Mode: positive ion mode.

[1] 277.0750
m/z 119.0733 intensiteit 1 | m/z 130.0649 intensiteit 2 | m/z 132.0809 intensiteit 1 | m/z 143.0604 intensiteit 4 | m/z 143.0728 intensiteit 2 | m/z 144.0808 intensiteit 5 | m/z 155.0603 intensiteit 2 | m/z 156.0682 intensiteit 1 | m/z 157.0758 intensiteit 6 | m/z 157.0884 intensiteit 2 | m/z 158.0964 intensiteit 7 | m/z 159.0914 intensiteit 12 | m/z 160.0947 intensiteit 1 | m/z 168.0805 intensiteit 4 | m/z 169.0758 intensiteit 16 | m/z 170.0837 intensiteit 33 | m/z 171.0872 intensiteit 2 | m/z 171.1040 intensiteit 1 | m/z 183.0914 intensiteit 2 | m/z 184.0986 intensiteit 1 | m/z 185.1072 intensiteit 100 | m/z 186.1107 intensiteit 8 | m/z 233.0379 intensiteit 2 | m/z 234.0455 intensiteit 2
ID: Probably not a sample metabolite as such: calcium adduct ion, CaC14H13N4+. Retention time: 33.5 min.

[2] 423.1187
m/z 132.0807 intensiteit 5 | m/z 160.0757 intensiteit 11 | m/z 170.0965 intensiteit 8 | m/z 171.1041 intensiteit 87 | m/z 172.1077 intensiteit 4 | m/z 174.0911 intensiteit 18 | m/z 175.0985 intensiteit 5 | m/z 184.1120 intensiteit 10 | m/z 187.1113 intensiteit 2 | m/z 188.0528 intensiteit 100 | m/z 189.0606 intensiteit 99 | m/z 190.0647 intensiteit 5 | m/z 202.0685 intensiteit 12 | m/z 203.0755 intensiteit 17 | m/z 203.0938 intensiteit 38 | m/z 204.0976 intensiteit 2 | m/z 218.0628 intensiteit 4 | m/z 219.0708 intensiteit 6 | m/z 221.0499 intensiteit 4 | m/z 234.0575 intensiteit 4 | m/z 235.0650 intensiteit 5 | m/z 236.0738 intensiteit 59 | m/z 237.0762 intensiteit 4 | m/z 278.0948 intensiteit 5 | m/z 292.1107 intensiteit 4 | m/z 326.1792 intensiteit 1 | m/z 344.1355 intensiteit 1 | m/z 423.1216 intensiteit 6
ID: C23H23N2O2S2+; most likely C23H22N2O2S2 as [M+H]+. No structure assigned. Retention time: 33.5 min.
Peaks: 132.0807 C9H10N+; 160.0757 C10H10NO+; 170.0965 C12H12N+; 184.1120 C13H14N+; 188.0528 C11H10NS+; 202.0685 C12H12NS+; 278.0948 C21H12N+ (loss of C2H11NO2S2); 423.1216 precursor

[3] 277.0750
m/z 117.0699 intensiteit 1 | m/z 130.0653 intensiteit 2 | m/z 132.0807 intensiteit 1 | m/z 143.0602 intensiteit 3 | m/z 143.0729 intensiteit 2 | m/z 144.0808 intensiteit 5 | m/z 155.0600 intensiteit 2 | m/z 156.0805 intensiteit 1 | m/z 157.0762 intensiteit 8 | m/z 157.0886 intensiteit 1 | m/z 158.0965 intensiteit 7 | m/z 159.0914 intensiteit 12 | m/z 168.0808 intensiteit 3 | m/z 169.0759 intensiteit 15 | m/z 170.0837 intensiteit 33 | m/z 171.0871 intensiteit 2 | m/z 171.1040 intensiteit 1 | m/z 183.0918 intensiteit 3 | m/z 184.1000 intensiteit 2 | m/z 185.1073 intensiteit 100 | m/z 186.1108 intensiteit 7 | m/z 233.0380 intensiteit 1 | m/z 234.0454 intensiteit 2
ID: Probably not a sample metabolite as such: calcium adduct ion, CaC14H13N4+. Retention time: 33.5 min.

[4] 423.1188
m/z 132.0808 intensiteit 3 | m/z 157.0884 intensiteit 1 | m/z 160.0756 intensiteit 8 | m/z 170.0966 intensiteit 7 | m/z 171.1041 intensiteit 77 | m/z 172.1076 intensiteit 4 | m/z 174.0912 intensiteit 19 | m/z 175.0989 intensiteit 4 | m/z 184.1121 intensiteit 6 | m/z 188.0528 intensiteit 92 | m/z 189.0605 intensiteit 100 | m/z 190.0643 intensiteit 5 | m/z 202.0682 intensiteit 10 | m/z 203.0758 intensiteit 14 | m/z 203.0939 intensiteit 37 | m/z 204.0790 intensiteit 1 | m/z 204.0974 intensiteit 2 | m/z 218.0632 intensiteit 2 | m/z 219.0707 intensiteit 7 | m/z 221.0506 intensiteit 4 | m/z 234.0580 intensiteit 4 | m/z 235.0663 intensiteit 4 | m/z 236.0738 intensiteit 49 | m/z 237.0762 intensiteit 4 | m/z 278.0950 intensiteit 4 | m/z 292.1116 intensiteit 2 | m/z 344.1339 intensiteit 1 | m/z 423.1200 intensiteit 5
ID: C23H23N2O2S2+; most likely C23H22N2O2S2 as [M+H]+. No structure assigned. Retention time: 33.5 min.
Peaks: 160.0756 C10H10NO+; 170.0966 C12H12N+; 184.1121 C13H14N+; 188.0528 C11H10NS+; 202.0682 C12H12NS+; 423.1200 precursor

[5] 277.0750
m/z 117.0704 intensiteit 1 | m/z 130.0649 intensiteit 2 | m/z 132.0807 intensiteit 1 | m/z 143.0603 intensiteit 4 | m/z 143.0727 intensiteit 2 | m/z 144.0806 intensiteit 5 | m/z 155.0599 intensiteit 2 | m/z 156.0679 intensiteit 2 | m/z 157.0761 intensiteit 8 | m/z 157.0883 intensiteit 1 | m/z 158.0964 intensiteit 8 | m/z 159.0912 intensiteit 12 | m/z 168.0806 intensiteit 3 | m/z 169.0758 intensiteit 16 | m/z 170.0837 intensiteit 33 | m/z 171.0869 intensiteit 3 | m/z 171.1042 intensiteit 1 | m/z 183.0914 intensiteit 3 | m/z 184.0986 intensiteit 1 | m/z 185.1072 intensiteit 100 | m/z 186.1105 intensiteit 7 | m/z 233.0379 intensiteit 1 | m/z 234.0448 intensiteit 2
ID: Probably not a sample metabolite as such: calcium adduct ion, CaC14H13N4+. Retention time: 33.5 min.

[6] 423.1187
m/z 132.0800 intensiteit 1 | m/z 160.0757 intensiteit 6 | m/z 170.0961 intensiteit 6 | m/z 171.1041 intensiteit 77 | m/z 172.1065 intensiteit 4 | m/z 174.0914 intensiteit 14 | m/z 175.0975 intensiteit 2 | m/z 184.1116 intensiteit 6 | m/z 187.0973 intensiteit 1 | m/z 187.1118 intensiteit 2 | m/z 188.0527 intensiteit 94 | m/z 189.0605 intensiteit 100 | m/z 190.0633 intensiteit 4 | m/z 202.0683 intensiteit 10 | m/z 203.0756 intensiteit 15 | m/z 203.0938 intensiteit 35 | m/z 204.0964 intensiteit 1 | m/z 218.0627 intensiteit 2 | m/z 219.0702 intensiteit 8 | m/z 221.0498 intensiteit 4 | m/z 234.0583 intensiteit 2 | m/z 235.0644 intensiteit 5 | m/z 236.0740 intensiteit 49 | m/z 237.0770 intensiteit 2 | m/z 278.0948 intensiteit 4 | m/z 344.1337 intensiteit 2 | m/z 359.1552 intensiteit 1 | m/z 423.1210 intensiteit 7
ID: C23H23N2O2S2+; most likely C23H22N2O2S2 as [M+H]+. No structure assigned. Retention time: 33.5 min.
Peaks: 160.0757 C10H10NO+; 170.0961 C12H12N+; 184.1116 C13H14N+; 188.0527 C11H10NS+; 202.0683 C12H12NS+; 423.1210 precursor

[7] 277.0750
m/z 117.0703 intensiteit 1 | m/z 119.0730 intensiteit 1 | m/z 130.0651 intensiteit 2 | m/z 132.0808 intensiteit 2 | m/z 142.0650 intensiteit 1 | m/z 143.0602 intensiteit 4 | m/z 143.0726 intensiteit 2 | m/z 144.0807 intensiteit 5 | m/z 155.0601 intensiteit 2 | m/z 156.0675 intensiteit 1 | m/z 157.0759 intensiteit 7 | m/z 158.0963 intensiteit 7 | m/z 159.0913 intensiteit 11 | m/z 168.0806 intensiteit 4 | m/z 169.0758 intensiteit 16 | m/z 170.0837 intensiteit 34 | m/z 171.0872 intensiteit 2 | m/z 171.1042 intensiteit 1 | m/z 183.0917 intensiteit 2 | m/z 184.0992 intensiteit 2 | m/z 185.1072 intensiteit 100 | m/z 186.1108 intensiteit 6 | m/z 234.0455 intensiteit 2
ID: Probably not a sample metabolite as such: calcium adduct ion, CaC14H13N4+. Retention time: 33.5 min.

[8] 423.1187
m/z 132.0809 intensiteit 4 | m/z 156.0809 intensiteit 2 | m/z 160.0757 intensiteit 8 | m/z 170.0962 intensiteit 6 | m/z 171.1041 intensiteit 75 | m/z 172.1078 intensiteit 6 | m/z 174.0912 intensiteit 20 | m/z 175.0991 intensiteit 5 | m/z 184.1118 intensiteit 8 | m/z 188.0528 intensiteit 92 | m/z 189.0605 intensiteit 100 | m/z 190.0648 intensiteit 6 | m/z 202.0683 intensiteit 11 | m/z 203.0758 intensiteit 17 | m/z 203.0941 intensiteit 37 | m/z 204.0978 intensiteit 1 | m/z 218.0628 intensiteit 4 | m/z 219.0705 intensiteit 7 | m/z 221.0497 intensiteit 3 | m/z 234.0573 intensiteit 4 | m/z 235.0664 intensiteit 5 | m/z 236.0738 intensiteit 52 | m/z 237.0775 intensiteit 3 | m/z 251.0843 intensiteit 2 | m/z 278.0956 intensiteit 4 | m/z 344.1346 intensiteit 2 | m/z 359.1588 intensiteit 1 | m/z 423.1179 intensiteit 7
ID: C23H23N2O2S2+; most likely C23H22N2O2S2 as [M+H]+. No structure assigned. Retention time: 33.5 min.
Peaks: 160.0757 C10H10NO+; 170.0962 C12H12N+; 184.1118 C13H14N+; 188.0528 C11H10NS+; 202.0683 C12H12NS+; 423.1179 precursor

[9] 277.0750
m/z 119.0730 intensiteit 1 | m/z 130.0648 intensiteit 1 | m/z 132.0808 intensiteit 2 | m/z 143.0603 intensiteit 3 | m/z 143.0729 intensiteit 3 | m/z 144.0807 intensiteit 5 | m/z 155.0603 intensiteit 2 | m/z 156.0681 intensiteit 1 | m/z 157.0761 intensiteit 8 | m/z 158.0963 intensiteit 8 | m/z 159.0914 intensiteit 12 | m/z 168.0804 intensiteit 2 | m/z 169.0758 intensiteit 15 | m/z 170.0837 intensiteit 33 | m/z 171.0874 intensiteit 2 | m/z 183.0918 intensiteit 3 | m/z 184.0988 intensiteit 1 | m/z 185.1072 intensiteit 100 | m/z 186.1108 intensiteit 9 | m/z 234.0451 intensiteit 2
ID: Probably not a sample metabolite as such: calcium adduct ion, CaC14H13N4+. Retention time: 33.5 min.

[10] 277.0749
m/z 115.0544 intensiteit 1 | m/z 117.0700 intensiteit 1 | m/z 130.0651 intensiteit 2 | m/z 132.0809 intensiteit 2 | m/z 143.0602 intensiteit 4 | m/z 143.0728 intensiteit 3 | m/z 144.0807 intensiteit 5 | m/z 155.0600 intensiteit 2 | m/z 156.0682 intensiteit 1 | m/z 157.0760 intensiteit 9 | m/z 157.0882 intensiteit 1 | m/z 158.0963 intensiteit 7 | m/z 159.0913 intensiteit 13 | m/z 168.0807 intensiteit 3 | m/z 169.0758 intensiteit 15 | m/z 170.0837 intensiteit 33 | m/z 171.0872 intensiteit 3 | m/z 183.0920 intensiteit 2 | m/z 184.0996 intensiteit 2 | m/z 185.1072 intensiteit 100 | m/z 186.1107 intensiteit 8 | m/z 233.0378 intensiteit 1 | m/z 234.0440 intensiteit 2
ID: Probably not a sample metabolite as such: calcium adduct ion, CaC14H13N4+. Retention time: 33.5 min.

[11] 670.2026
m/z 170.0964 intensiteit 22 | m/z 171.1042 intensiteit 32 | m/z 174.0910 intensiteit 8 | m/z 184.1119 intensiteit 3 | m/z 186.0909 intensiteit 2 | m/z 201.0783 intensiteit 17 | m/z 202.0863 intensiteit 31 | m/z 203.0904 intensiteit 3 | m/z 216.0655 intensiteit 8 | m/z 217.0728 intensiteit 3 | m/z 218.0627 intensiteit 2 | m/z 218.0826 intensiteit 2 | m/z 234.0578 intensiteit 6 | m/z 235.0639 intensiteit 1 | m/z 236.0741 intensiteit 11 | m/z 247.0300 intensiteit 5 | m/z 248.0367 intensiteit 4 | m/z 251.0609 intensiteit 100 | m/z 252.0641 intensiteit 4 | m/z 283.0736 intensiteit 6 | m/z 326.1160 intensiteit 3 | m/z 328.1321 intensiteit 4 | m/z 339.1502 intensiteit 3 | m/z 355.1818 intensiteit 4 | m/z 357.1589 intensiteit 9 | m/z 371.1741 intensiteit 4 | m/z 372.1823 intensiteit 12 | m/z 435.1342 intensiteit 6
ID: Formula candidates: C26H40NO17S+ (100% of fragment height). Retention time: 33.5 min.

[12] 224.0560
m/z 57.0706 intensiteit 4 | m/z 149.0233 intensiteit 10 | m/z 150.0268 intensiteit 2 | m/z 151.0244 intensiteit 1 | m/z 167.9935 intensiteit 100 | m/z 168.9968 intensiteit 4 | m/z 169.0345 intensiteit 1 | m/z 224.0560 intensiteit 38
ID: C11H14NS2+; most likely C11H13NS2 as [M+H]+. No structure assigned. Class: Benzothiazoles. Retention time: 33.5 min.
Candidates for C11H13NS2 [M+H]+, with the chance of each: Butylcaptax, CCCCSc1nc2ccccc2s1 (0.15); 2-tert-butylsulfanyl-1,3-benzothiazole, CC(C)(C)Sc1nc2ccccc2s1 (0.07); 2-(2-methylpropylsulfanyl)-1,3-benzothiazole, CC(C)CSc1nc2ccccc2s1 (0.06); none of these (0.72)
Peaks: 167.9935 C7H6NS2+ (loss of C4H8); 224.0560 precursor

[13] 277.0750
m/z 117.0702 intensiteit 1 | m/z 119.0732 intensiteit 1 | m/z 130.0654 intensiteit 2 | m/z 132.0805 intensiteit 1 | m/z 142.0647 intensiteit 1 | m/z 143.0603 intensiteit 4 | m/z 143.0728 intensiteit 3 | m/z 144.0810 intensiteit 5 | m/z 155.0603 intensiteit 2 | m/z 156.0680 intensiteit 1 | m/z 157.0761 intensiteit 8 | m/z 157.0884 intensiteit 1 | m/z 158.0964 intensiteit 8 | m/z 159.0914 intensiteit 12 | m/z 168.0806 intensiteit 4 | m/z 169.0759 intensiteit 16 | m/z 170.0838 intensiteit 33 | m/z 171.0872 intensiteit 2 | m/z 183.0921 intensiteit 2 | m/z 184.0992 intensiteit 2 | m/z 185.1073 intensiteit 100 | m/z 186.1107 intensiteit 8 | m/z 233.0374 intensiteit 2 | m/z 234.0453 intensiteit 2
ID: Probably not a sample metabolite as such: calcium adduct ion, CaC14H13N4+. Retention time: 33.6 min.

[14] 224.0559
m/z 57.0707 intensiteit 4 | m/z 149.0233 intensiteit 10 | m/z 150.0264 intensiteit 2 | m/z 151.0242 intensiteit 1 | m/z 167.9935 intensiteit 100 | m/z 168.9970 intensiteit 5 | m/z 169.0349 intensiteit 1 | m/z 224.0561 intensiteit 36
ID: C11H14NS2+; most likely C11H13NS2 as [M+H]+. No structure assigned. Class: Benzothiazoles. Retention time: 33.6 min.
Candidates for C11H13NS2 [M+H]+, with the chance of each: Butylcaptax, CCCCSc1nc2ccccc2s1 (0.15); 2-tert-butylsulfanyl-1,3-benzothiazole, CC(C)(C)Sc1nc2ccccc2s1 (0.07); 2-(2-methylpropylsulfanyl)-1,3-benzothiazole, CC(C)CSc1nc2ccccc2s1 (0.06); none of these (0.72)
Peaks: 167.9935 C7H6NS2+ (loss of C4H8); 224.0561 precursor

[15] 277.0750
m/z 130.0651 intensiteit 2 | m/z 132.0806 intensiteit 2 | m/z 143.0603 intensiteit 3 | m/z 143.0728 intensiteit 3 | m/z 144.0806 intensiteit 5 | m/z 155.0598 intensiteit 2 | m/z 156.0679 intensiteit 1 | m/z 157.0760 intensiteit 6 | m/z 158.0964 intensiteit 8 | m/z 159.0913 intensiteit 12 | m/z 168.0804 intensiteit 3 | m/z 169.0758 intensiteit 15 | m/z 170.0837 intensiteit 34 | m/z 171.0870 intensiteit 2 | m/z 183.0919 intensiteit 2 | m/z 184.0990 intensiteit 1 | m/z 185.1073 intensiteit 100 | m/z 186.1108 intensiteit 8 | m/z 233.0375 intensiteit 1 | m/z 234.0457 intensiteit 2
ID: Probably not a sample metabolite as such: calcium adduct ion, CaC14H13N4+. Retention time: 33.6 min.

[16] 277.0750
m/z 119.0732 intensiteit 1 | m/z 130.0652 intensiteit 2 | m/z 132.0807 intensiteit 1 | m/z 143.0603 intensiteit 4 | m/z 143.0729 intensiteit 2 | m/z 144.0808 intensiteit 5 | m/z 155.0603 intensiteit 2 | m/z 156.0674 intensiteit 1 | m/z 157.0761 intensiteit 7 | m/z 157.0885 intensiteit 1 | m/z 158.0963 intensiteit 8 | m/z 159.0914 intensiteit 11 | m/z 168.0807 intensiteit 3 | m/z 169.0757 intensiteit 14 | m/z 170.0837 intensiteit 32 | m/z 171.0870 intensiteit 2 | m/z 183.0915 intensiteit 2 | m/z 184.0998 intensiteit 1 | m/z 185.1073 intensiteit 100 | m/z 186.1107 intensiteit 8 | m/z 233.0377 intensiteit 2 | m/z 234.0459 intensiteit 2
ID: Probably not a sample metabolite as such: calcium adduct ion, CaC14H13N4+. Retention time: 33.6 min.

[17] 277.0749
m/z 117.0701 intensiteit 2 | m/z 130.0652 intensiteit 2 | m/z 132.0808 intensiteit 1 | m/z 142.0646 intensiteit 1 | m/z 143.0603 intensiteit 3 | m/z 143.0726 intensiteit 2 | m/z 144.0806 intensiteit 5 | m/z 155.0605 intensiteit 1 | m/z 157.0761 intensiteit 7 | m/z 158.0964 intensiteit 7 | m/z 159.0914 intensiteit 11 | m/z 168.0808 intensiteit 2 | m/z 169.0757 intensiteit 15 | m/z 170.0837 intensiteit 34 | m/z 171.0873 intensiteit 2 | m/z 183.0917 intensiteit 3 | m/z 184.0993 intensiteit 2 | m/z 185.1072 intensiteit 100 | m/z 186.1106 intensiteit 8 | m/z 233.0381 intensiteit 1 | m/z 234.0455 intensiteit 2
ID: Probably not a sample metabolite as such: calcium adduct ion, CaC14H13N4+. Retention time: 33.6 min.

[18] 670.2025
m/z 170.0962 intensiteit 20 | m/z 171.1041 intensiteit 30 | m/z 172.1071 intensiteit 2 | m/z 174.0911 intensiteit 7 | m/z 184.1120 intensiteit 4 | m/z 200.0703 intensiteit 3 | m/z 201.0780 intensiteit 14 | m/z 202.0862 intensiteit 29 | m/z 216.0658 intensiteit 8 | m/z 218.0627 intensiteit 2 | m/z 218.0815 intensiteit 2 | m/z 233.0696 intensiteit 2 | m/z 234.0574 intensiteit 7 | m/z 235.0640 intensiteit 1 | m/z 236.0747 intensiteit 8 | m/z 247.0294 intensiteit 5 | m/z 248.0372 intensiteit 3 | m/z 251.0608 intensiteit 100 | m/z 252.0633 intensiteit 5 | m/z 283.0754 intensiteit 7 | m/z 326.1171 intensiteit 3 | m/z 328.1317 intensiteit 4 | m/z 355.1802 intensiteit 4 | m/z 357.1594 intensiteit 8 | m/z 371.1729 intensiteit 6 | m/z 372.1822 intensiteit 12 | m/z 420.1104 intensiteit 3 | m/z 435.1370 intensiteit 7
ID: Formula candidates: C26H40NO17S+ (100% of fragment height). Retention time: 33.6 min.

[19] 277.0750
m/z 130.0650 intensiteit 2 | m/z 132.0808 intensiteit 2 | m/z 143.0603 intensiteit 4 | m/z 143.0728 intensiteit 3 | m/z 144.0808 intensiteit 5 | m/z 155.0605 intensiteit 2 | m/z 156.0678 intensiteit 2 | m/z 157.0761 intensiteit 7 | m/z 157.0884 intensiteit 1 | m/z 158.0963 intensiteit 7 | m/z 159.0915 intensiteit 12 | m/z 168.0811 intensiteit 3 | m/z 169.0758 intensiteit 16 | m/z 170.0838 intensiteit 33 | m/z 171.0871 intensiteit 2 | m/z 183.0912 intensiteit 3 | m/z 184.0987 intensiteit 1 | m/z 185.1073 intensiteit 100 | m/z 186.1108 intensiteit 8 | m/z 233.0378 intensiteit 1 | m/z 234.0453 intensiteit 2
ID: Probably not a sample metabolite as such: calcium adduct ion, CaC14H13N4+. Retention time: 33.6 min.

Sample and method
Source given for the study: environmental samples
Method: carbonyl derivatization
Study: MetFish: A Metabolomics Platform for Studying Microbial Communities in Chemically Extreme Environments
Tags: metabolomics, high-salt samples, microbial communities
